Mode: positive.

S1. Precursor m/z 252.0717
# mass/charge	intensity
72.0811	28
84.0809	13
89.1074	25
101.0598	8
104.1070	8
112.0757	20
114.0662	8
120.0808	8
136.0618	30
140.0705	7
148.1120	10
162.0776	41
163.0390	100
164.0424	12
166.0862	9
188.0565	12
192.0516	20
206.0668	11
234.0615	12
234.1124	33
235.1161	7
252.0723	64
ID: Tentative composition C9H10N5O4+. This scan alone may not settle the call. RT = 0.8 min

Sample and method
Source: Mus musculus
Acquired on: Q Exactive
Study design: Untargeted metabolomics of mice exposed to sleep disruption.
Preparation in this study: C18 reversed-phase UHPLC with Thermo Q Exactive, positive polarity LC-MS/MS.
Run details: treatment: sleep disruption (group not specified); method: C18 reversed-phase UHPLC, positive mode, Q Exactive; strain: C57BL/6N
Title: ONR MouseStudy
